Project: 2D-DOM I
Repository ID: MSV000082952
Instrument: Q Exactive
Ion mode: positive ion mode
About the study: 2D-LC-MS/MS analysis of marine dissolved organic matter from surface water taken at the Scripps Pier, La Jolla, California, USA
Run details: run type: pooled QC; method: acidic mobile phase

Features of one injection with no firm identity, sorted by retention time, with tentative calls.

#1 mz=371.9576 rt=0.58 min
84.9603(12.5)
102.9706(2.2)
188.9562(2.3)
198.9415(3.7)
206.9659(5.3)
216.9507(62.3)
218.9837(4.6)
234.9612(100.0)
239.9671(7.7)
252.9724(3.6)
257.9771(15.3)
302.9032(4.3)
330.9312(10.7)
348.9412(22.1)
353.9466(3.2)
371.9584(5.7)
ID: Likely inorganic or metal-containing ion.

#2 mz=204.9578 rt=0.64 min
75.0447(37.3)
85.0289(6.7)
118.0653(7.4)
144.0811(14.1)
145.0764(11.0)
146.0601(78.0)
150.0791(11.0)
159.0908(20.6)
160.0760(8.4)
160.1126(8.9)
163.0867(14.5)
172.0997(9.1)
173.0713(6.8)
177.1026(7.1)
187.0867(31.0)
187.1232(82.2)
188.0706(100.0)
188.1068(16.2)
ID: Formula: undetermined. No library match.

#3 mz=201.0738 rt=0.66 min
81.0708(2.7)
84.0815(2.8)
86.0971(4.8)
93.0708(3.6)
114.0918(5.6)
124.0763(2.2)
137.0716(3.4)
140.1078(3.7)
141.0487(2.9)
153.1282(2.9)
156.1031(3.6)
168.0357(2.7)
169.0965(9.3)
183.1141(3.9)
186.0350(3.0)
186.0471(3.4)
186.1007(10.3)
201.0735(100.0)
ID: Small ions: 137.0716 C7H9N2O+, 124.0763 C7H10NO+. Formula: undetermined. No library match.

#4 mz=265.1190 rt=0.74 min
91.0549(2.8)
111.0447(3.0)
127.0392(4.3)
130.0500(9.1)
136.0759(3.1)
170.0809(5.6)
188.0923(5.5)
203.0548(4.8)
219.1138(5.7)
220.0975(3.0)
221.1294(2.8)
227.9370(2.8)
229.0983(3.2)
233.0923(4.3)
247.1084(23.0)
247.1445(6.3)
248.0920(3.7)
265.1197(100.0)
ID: Ion C13H17N2O4+, likely [M+H]+ of C13H16N2O4; structure open.
Annotated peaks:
- m/z 265.1197 precursor
- m/z 248.0920 C13H14NO4+
- m/z 247.1084 C13H15N2O3+
- m/z 233.0923 C12H13N2O3+
- m/z 229.0983 C13H13N2O2+
- m/z 221.1294 C12H17N2O2+
- m/z 220.0975 C12H14NO3+
- m/z 219.1138 C12H15N2O2+
- m/z 188.0923 C8H14NO4+
- m/z 170.0809 C8H12NO3+
- m/z 136.0759 C8H10NO+
- m/z 130.0500 C5H8NO3+
- m/z 127.0392 C6H7O3+
- m/z 111.0447 C6H7O2+
- m/z 91.0549 C7H7+

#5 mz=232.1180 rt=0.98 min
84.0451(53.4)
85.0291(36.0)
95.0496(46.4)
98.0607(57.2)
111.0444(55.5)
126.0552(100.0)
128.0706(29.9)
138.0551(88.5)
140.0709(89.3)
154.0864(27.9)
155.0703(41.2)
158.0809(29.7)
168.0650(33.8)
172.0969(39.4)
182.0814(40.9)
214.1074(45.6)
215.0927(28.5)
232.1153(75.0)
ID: Mass differences fit NH3 to 215.0927, H2O to 214.1074, C2H4O2 to 172.0969. Small ions: 172.0969 C8H14NO3+, 155.0703 C8H11O3+, 154.0864 C8H12NO2+, 140.0709 C7H10NO2+, 128.0706 C6H10NO2+, 126.0552 C6H8NO2+, 111.0444 C6H7O2+, 98.0607 C5H8NO+, 95.0496 C6H7O+, 85.0291 C4H5O2+, 84.0451 C4H6NO+. Formula: undetermined. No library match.

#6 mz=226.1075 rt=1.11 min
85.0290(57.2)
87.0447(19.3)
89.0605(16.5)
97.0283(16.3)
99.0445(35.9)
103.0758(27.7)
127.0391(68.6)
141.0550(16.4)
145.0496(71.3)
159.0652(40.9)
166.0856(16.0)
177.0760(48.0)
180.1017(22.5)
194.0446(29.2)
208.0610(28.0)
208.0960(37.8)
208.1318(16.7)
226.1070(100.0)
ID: Mass differences fit CH2O2 to 180.1017. Formula candidates: C11H16NO4+ 0.93. If right, neutral C11H15NO4, [M+H]+. If C11H16NO4+: peaks explained: 180.1017 C10H14NO2+, 159.0652 C7H11O4+, 145.0496 C6H9O4+, 141.0550 C7H9O3+, 127.0391 C6H7O3+, 103.0758 C5H11O2+, 99.0445 C5H7O2+, 97.0283 C5H5O2+, 89.0605 C4H9O2+, 87.0447 C4H7O2+, 85.0290 C4H5O2+. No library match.

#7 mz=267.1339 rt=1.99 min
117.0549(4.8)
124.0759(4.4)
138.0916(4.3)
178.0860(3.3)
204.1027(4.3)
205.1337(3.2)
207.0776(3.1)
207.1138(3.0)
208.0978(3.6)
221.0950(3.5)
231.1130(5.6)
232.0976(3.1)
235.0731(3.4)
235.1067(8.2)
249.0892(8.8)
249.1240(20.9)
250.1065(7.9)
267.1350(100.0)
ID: Ion C13H19N2O4+, likely [M+H]+ of C13H18N2O4; structure open.
Annotated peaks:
- m/z 267.1350 precursor
- m/z 249.1240 C13H17N2O3+
- m/z 232.0976 C13H14NO3+
- m/z 231.1130 C13H15N2O2+
- m/z 208.0978 C11H14NO3+
- m/z 207.1138 C11H15N2O2+
- m/z 207.0776 C10H11N2O3+
- m/z 205.1337 C12H17N2O+
- m/z 204.1027 C12H14NO2+
- m/z 178.0860 C10H12NO2+
- m/z 138.0916 C8H12NO+
- m/z 124.0759 C7H10NO+
- m/z 117.0549 C5H9O3+

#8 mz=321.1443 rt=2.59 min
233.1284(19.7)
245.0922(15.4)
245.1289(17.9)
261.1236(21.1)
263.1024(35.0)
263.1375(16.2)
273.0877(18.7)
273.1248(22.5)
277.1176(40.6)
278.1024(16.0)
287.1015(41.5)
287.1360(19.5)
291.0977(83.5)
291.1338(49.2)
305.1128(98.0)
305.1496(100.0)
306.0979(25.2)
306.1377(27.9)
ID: Ion formula C16H21N2O5+; adduct and structure open. A better scan would help confirm this.
Annotated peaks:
- m/z 291.1338 C15H19N2O4+
- m/z 291.0977 C14H15N2O5+
- m/z 278.1024 C14H16NO5+
- m/z 273.1248 C15H17N2O3+
- m/z 273.0877 C14H13N2O4+
- m/z 263.1024 C13H15N2O4+
- m/z 261.1236 C14H17N2O3+
- m/z 245.1289 C14H17N2O2+
- m/z 245.0922 C13H13N2O3+
- m/z 233.1284 C13H17N2O2+

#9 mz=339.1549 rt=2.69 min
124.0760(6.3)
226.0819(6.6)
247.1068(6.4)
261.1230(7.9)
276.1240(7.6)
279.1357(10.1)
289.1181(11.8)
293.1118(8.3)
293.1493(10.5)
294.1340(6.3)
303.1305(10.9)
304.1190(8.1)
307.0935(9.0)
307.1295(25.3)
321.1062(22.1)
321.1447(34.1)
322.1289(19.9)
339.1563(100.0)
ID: Ion formula probably C16H23N2O6+.
Annotated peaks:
- m/z 339.1563 precursor
- m/z 322.1289 C16H20NO6+
- m/z 321.1447 C16H21N2O5+
- m/z 307.1295 C15H19N2O5+
- m/z 304.1190 C16H18NO5+
- m/z 294.1340 C15H20NO5+
- m/z 293.1493 C15H21N2O4+
- m/z 289.1181 C15H17N2O4+
- m/z 276.1240 C15H18NO4+
- m/z 124.0760 C7H10NO+

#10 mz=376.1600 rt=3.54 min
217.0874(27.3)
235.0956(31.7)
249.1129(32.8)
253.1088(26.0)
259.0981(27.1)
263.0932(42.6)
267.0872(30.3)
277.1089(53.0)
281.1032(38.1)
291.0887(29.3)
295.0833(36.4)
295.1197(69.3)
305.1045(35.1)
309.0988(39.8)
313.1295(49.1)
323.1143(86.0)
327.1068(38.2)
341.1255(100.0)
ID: Ion C16H26NO9+, likely [M+NH4]+ of C16H22O9; structure open.

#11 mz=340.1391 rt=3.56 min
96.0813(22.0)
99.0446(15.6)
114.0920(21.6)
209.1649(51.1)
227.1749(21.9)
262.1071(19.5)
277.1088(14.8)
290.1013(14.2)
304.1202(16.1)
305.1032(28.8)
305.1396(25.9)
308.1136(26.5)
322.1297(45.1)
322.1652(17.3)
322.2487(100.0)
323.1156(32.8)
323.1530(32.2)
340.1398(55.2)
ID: Ion formula C16H22NO7+; adduct and structure open. Another ion of the same compound would help confirm this.

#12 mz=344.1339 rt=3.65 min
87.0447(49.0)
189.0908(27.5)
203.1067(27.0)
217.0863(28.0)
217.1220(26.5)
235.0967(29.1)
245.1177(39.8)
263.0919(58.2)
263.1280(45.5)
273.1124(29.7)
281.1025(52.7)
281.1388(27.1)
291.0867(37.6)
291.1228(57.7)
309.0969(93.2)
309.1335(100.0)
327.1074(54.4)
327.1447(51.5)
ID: Ion C15H22NO8+, likely [M+NH4]+ of C15H18O8; structure open.
Annotated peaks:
- m/z 327.1074 C15H19O8+
- m/z 309.0969 C15H17O7+
- m/z 291.0867 C15H15O6+
- m/z 281.1025 C14H17O6+
- m/z 263.0919 C14H15O5+
- m/z 235.0967 C13H15O4+
- m/z 217.1220 C14H17O2+
- m/z 217.0863 C13H13O3+
- m/z 203.1067 C13H15O2+
- m/z 189.0908 C12H13O2+
- m/z 87.0447 C4H7O2+

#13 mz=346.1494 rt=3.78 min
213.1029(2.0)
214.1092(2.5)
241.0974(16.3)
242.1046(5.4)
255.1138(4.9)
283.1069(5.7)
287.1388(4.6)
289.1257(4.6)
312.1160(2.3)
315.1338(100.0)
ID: Ion formula C15H24NO8+; adduct and structure open. A better scan would help confirm this.

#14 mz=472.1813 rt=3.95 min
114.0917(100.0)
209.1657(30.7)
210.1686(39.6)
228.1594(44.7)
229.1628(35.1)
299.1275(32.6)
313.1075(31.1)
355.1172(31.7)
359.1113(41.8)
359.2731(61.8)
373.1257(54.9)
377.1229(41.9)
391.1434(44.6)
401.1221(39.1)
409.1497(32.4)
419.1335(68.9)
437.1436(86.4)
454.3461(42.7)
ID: Ion formula C21H30NO11+; adduct and structure open.

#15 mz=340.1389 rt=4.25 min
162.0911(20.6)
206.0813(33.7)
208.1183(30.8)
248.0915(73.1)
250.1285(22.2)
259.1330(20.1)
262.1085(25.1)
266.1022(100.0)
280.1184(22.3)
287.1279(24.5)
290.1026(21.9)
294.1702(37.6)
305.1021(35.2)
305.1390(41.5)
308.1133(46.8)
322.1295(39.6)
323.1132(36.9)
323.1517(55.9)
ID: Ion C16H22NO7+, likely [M+H]+ of C16H21NO7; structure open.
Annotated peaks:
- m/z 323.1132 C16H19O7+
- m/z 322.1295 C16H20NO6+
- m/z 308.1133 C15H18NO6+
- m/z 305.1021 C16H17O6+
- m/z 290.1026 C15H16NO5+
- m/z 280.1184 C14H18NO5+
- m/z 266.1022 C13H16NO5+
- m/z 262.1085 C14H16NO4+
- m/z 248.0915 C13H14NO4+
- m/z 208.1183 C8H18NO5+
- m/z 206.0813 C11H12NO3+
- m/z 162.0911 C10H12NO+

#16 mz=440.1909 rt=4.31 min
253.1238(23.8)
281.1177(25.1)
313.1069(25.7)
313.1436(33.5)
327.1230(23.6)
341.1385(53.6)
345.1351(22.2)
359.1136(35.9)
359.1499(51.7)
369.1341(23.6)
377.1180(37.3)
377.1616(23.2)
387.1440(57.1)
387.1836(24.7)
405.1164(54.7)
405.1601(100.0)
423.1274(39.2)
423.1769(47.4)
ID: Ion C21H30NO9+, likely [M+NH4]+ of C21H26O9; structure open.
Annotated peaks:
- m/z 387.1440 C21H23O7+
- m/z 377.1616 C20H25O7+
- m/z 369.1341 C21H21O6+
- m/z 359.1499 C20H23O6+
- m/z 359.1136 C19H19O7+
- m/z 345.1351 C19H21O6+
- m/z 341.1385 C20H21O5+
- m/z 327.1230 C19H19O5+
- m/z 313.1436 C19H21O4+
- m/z 313.1069 C18H17O5+
- m/z 281.1177 C18H17O3+

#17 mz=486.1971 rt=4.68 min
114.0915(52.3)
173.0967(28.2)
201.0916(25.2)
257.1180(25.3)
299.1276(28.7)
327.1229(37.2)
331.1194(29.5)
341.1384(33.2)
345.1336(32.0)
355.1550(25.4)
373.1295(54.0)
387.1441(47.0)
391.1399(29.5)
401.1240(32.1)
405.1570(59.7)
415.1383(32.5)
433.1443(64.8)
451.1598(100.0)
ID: Ion formula probably C22H32NO11+.
Annotated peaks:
- m/z 451.1598 C22H27O10+
- m/z 415.1383 C22H23O8+
- m/z 401.1240 C21H21O8+
- m/z 391.1399 C20H23O8+
- m/z 387.1441 C21H23O7+
- m/z 373.1295 C20H21O7+
- m/z 355.1550 C21H23O5+
- m/z 345.1336 C19H21O6+
- m/z 341.1384 C20H21O5+
- m/z 327.1229 C19H19O5+
- m/z 257.1180 C16H17O3+
- m/z 201.0916 C13H13O2+
- m/z 173.0967 C12H13O+

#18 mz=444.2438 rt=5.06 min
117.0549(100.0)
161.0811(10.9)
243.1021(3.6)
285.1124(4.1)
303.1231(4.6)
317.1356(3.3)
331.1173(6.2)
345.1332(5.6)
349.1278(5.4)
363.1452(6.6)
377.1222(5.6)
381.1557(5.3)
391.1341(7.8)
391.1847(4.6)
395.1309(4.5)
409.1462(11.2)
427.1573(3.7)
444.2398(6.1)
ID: Tentatively COC(=O)COCCOCCOCCOCCOCCOCCOCC(=O)OC or a related isomer (C18H34O11, [M+NH4]+). Class: Carboxylic acids and derivatives.
Annotated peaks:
- m/z 444.2398 precursor
- m/z 161.0811 C7H13O4+
- m/z 117.0549 C5H9O3+
Possible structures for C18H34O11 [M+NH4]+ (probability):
- COC(=O)COCCOCCOCCOCCOCCOCCOCC(=O)OC, p=34%
- O=C(O)CCOCCOCCOCCOCCOCCOCCOCCC(=O)O, p=4%
- not listed, p=62%

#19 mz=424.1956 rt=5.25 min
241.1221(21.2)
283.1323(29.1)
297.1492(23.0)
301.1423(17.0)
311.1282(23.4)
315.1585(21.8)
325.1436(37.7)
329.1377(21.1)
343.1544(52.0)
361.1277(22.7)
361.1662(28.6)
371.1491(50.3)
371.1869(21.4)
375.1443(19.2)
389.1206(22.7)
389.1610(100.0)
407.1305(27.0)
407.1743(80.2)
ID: Ion C21H30NO8+, likely [M+NH4]+ of C21H26O8; structure open.
Annotated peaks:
- m/z 389.1610 C21H25O7+
- m/z 375.1443 C20H23O7+
- m/z 371.1491 C21H23O6+
- m/z 361.1662 C20H25O6+
- m/z 343.1544 C20H23O5+
- m/z 325.1436 C20H21O4+
- m/z 311.1282 C19H19O4+
- m/z 297.1492 C19H21O3+
- m/z 241.1221 C16H17O2+

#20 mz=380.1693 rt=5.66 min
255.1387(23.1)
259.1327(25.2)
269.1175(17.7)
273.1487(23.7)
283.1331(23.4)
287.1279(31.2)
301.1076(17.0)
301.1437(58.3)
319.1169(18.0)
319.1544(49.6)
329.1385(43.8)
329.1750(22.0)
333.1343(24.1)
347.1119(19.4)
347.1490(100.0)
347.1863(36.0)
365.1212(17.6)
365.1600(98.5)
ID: Ion formula probably C17H27NNaO7+. Another ion of the same compound would help confirm this.

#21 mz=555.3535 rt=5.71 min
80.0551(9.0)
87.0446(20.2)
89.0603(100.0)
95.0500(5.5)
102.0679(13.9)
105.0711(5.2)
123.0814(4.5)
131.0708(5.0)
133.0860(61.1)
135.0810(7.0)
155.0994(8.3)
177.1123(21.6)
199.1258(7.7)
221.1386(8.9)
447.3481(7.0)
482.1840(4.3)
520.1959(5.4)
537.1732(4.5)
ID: Small ions: 135.0810 C9H11O+, 133.0860 C6H13O3+, 89.0603 C4H9O2+, 87.0446 C4H7O2+. Formula: undetermined. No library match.

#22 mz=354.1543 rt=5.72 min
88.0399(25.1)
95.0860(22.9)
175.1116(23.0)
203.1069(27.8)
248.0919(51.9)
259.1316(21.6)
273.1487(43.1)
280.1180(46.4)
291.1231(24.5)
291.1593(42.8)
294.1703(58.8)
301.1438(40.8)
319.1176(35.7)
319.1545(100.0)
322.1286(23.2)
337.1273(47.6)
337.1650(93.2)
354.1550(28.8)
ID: Ion formula C17H24NO7+; adduct and structure open.
Annotated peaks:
- m/z 354.1550 precursor
- m/z 322.1286 C16H20NO6+
- m/z 319.1176 C17H19O6+
- m/z 291.1231 C16H19O5+
- m/z 280.1180 C14H18NO5+
- m/z 248.0919 C13H14NO4+
- m/z 203.1069 C13H15O2+
- m/z 175.1116 C12H15O+
- m/z 95.0860 C7H11+
- m/z 88.0399 C3H6NO2+

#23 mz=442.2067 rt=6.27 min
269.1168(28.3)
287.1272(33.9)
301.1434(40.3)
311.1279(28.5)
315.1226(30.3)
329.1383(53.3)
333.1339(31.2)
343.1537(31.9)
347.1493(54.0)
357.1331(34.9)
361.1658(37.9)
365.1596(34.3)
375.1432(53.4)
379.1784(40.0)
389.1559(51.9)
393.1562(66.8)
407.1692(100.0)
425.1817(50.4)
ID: Ion formula C21H32NO9+; adduct and structure open.
Annotated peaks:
- m/z 425.1817 C21H29O9+
- m/z 393.1562 C20H25O8+
- m/z 365.1596 C19H25O7+
- m/z 361.1658 C20H25O6+
- m/z 357.1331 C20H21O6+
- m/z 347.1493 C19H23O6+
- m/z 343.1537 C20H23O5+
- m/z 333.1339 C18H21O6+
- m/z 329.1383 C19H21O5+
- m/z 315.1226 C18H19O5+
- m/z 311.1279 C19H19O4+
- m/z 301.1434 C18H21O4+

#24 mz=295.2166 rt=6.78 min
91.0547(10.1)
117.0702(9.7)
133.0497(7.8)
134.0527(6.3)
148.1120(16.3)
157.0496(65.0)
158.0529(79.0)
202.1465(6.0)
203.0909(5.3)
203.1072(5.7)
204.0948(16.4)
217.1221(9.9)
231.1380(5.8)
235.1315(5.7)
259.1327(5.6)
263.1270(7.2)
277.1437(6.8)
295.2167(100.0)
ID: Ion formula C20H27N2+; adduct and structure open. A better scan would help confirm this. Some main peaks are unassigned, so the spectrum may be mixed.

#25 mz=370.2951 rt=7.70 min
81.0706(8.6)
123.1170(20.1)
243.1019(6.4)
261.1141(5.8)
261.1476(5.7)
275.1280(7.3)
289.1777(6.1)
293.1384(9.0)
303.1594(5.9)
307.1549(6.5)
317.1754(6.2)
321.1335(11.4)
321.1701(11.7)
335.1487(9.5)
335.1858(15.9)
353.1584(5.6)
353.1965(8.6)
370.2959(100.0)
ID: Small ions: 123.1170 C9H15+, 81.0706 C6H9+. Formula: undetermined. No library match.
